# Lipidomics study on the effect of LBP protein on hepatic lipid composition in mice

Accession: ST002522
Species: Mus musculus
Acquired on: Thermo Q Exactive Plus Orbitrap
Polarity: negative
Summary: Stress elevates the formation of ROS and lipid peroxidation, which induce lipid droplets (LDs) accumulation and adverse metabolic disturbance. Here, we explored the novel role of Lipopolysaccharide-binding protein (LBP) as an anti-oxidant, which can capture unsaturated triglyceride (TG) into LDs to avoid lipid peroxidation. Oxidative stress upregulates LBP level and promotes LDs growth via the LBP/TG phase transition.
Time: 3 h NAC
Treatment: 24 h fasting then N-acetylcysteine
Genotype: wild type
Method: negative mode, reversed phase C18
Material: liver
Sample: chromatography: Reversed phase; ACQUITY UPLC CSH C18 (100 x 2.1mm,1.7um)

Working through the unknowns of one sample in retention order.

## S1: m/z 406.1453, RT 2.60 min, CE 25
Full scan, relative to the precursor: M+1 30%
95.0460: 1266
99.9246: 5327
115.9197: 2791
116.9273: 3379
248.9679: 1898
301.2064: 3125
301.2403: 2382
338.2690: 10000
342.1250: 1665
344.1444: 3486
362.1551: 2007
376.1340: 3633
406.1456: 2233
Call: Mass differences fit CH2O to 376.1340, CO2 to 362.1551.

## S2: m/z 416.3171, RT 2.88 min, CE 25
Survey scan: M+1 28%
128.1069: 318
130.0864: 6777 C6H12NO2-
168.0667: 223
301.2110: 593
416.3173: 10000 precursor
Call: Likely formula C26H43NO3 ([M-H]-, ion C26H42NO3-). Class: Carboxylic acids and derivatives. This scan alone may not settle the call. Confidence 0.92.

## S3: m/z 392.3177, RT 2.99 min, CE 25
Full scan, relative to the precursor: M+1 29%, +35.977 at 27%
130.0864: 4683 C6H12NO2-
227.0194: 227
301.2195: 167
348.3268: 282 C23H42NO- (loss of CO2)
392.3173: 10000 precursor
Call: Probably FA 18:2 amide of leucine, C24H43NO3, as [M-H]-. This scan alone may not settle the call. Confidence 0.73.

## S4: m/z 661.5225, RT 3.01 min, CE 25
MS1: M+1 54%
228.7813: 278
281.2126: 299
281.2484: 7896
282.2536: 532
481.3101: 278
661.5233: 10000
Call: Formula candidates: C44H69O4- (score 0.08, explains 54%).

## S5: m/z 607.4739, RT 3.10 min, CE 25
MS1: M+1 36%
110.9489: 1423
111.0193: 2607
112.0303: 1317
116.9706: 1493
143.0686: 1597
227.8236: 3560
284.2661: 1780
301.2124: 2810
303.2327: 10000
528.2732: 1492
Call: Ion formula probably C40H63O4-. This ion alone may not settle the call. Some main peaks are unassigned, so the spectrum may be mixed.

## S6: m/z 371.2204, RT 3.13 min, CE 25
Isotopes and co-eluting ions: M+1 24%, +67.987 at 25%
259.2436: 575 C19H31-
303.2327: 10000 C20H31O2- (loss of CHNaO2)
341.2861: 599
371.2189: 2300 precursor
Call: Tentatively the lipid FA 20:4 (C20H32O2, [M-H+HCOONa]-). This ion alone may not settle the call. Confidence 0.66.

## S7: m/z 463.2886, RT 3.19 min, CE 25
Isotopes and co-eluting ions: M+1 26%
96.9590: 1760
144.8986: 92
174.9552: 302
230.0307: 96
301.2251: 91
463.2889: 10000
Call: Ion formula probably C27H43O4S-.

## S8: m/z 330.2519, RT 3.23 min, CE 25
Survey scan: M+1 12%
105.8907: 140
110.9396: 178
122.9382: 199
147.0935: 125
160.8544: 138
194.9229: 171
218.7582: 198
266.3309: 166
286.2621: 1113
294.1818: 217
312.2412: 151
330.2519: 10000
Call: The ion is C22H33O2-. What was isolated is the M+1 isotope of that ion.

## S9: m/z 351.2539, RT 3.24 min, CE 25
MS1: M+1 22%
89.0232: 5396
227.1341: 761
279.2328: 10000 C18H31O2- (loss of C3H4O2)
301.2184: 515
351.2558: 599 precursor
Call: Ion formula probably C21H35O4-. Confidence 0.88.

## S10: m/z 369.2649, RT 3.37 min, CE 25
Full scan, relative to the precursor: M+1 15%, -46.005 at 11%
87.0439: 428
255.2327: 10000 C16H31O2-
267.2689: 349
369.2630: 1898 precursor
Call: Ion formula probably C21H37O5-. Confidence 0.85.

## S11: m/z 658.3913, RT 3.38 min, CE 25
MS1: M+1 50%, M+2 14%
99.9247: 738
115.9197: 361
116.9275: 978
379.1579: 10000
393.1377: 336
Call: Formula candidates: C44H52NO4- (score 0.53, explains 62%). If right, neutral C44H53NO4, [M-H]-.

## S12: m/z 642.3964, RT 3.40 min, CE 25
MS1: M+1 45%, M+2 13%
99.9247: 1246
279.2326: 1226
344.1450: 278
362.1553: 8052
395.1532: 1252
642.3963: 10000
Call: Formula candidates: C44H52NO3- (score 0.62, explains 70%). If right, neutral C44H53NO3, [M-H]-. If C44H52NO3-: assigned ions: 362.1553 C26H20NO-, 279.2326 C18H31O2-.

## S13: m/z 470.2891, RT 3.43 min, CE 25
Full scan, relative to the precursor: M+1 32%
103.9190: 399
164.0709: 1562 C9H10NO2-
301.2333: 641
381.1731: 926
402.3014: 10000 C25H40NO3- (loss of CHNaO2)
425.1636: 684
470.2822: 441
Call: Tentatively Phe-C16:0, CCCCCCCCCCCCCCCC(=O)NC(Cc1ccccc1)C(=O)O or a related isomer (C25H41NO3, [M-H+HCOONa]-). This ion alone may not settle the call. Confidence 0.60.

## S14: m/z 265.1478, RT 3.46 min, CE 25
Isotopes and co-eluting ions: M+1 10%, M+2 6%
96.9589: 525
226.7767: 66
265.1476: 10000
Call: The ion is C12H25O4S-. This scan alone may not settle the call.

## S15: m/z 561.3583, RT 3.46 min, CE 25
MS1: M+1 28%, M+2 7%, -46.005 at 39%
93.8657: 627
115.9202: 772
118.9033: 633
146.0815: 1074 C6H12NO3-
174.9562: 644
181.9984: 692
191.0933: 681 C8H15O5-
212.0794: 717
255.2329: 1346 C16H31O2-
277.1225: 10000
286.8370: 703
301.2125: 1907 C15H29N2O4-
321.1805: 700
376.0554: 663
376.9874: 620
379.3003: 839
Call: Ion formula probably C28H53N2O7S-. This scan alone may not settle the call. Confidence 0.89.
